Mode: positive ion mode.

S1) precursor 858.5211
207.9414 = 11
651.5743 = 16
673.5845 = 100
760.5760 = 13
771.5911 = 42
Ion formula C46H78NNaO10P+; adduct and structure open. This scan alone may not settle the call. Retention time: 49.1 min.

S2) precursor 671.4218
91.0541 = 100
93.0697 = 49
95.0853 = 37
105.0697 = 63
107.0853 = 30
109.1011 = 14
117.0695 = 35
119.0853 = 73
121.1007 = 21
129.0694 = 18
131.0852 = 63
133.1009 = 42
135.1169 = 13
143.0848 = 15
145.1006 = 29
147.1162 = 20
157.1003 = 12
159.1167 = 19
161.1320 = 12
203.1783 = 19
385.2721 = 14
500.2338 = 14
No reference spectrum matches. Ranked ion formulas (unconfirmed): C50H55O+ (93% of fragment height). Small ions: 161.1320 C12H17+, 159.1167 C12H15+, 157.1003 C12H13+, 147.1162 C11H15+, 145.1006 C11H13+, 143.0848 C11H11+, 135.1169 C10H15+, 133.1009 C10H13+, 131.0852 C10H11+, 129.0694 C10H9+, 121.1007 C9H13+, 119.0853 C9H11+, 117.0695 C9H9+, 109.1011 C8H13+, 107.0853 C8H11+, 105.0697 C8H9+, 95.0853 C7H11+, 93.0697 C7H9+, 91.0541 C7H7+. Retention time: 48.9 min.

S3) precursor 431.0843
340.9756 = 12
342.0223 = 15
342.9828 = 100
Reads as inorganic or metal-containing ion. Confidence 0.65. Retention time: 49.8 min.

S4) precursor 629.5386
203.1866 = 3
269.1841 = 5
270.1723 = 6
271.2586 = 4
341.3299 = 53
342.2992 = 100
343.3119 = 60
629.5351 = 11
Ion formula probably C41H71O4+. The selected precursor is its M+2 isotope peak. Retention time: 49.7 min.

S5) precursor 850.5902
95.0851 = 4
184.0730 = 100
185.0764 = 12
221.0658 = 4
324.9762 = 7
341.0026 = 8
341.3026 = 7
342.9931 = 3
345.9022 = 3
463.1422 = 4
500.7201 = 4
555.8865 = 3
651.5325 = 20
Likely formula C48H84NO9P ([M+H]+, ion C48H85NO9P+). Confidence 0.76. Retention time: 49.9 min.
Fragment ions: 184.0730 C5H15NO4P+

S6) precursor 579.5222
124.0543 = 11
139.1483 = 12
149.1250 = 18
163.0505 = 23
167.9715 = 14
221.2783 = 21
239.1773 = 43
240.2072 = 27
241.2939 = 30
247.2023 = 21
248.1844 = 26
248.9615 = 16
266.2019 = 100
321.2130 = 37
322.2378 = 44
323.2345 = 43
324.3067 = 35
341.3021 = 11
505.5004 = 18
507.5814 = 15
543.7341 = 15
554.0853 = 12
Ion formula probably C37H69O4+. The selected precursor is its M+2 isotope peak. Retention time: 49.4 min.

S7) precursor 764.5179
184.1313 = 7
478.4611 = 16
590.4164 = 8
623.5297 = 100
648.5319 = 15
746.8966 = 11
Tentatively the lipid PE 38:6 (C43H74NO8P, [M+H]+). Confidence 0.53. Retention time: 51.0 min.
Fragment ions: 478.4611 C31H60NO2+; 590.4164 C31H61NO7P+

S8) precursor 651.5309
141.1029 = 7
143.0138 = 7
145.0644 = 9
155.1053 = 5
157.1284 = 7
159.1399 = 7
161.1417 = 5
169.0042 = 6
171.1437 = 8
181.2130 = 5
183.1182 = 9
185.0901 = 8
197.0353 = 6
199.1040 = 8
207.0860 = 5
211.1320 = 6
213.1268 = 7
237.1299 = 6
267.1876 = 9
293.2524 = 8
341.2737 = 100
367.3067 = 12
Ion formula C43H71O4+; adduct and structure open. This scan alone may not settle the call. Some main peaks are unassigned, so the spectrum may be mixed. Retention time: 50.8 min.

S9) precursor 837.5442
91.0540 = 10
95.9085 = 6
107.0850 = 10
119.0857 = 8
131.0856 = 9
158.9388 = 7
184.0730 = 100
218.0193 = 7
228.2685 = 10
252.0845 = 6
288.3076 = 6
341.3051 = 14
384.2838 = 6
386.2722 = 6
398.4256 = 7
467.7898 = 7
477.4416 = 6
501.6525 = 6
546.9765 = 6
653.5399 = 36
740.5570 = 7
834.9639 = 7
Tentatively the lipid PS 40:6 (C46H78NO10P, [M+H]+). The selected precursor is its M+1 isotope peak. Confidence 0.61. Retention time: 48.7 min.

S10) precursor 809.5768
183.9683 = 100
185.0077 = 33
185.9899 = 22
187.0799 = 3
Ion formula probably C45H82N2O8P+. Retention time: 50.4 min.

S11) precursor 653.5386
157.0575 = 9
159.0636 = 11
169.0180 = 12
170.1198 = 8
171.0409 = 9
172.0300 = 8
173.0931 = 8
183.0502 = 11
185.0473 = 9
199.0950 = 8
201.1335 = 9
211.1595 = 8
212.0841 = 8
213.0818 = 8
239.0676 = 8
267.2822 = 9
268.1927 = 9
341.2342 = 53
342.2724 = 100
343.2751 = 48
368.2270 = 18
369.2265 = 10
Ion formula probably C43H71O4+. The selected precursor is its M+2 isotope peak. Retention time: 49.2 min.

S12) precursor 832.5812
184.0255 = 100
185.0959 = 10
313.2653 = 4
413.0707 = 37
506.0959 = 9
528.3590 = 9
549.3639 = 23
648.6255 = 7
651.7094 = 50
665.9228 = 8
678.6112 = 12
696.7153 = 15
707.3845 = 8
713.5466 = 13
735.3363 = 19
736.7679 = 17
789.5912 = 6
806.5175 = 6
Ion formula probably C48H83NO8P+. Retention time: 50.3 min.

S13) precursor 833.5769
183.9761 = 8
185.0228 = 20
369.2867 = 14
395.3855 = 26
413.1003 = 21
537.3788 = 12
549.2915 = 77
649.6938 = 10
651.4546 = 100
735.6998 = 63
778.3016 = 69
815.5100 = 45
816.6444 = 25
Ion formula probably C47H82N2O8P+. This scan alone may not settle the call. Retention time: 49.1 min.

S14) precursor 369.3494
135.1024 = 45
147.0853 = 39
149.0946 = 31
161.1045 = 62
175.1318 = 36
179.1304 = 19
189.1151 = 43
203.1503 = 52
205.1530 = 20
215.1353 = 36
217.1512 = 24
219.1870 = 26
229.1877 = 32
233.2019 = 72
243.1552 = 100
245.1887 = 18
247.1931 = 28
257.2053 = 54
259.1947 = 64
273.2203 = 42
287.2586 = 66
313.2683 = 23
Ion formula C27H45+; adduct and structure open. This scan alone may not settle the call. Some main peaks are unassigned, so the spectrum may be mixed. Retention time: 51.1 min.

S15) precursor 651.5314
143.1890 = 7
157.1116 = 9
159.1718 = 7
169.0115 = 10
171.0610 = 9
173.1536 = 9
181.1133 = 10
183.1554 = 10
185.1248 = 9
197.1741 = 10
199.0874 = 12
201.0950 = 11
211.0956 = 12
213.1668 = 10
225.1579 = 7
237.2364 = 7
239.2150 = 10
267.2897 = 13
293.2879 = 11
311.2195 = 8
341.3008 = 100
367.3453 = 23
Ion formula C43H71O4+; adduct and structure open. This scan alone may not settle the call. Some main peaks are unassigned, so the spectrum may be mixed. Retention time: 49.8 min.

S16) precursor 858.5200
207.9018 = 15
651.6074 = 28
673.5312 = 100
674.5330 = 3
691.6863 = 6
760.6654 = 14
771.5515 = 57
Likely formula C46H78NO10P ([M+Na]+, ion C46H78NNaO10P+). This scan alone may not settle the call. Confidence 0.91. Retention time: 50.3 min.
Fragment ions: 673.5312 C42H74O4P+

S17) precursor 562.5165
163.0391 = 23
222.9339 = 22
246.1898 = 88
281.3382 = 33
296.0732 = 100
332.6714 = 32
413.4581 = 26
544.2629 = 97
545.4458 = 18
Ion formula probably C36H68NO3+. This scan alone may not settle the call. Retention time: 49.5 min.

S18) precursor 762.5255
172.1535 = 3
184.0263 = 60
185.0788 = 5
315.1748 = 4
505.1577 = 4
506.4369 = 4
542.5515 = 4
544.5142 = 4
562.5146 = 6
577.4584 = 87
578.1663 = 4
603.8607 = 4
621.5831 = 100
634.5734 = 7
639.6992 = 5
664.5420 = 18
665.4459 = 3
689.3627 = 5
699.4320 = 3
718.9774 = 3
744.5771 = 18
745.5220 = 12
Ion formula C40H77NO10P+; adduct and structure open. This scan alone may not settle the call. Retention time: 50.0 min.

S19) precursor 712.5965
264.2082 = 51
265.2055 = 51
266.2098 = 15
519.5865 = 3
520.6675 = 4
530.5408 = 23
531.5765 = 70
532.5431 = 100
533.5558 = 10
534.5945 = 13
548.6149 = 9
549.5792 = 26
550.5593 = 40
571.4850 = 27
Ion formula probably C42H80NO7+. The selected precursor is its M+2 isotope peak. Retention time: 48.5 min.

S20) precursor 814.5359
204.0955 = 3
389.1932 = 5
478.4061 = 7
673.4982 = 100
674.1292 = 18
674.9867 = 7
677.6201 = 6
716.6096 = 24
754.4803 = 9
Ion formula C47H77NO8P+; adduct and structure open. This scan alone may not settle the call. Confidence 0.97. Retention time: 50.8 min.
Fragment ions: 754.4803 C44H69NO7P+

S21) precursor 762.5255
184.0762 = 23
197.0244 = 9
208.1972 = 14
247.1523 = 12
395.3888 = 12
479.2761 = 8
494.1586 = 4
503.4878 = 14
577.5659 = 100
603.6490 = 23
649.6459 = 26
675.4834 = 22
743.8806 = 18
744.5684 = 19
Ion formula probably C40H77NO10P+. Retention time: 51.1 min.

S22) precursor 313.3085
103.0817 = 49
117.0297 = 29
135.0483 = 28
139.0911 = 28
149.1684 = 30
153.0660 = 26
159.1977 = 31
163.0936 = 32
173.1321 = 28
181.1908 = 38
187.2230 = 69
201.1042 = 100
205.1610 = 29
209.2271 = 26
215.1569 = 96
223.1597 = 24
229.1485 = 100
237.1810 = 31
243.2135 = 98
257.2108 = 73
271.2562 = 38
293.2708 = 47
Ion formula probably C20H41O2+. Some main peaks are unassigned, so the spectrum may be mixed. Retention time: 48.6 min.

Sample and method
Organism: Mus musculus
MS platform: LTQ Orbitrap Velos
Preparation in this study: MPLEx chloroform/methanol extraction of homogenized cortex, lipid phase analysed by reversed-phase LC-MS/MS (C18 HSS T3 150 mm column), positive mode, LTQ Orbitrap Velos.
Strain: C57BL/6J
Method: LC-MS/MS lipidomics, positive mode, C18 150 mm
Material: brain cortex
Treatment: West Nile virus E218A mutant
Extract: MPLEx chloroform/methanol, lipid phase
Time: 6 days
Title: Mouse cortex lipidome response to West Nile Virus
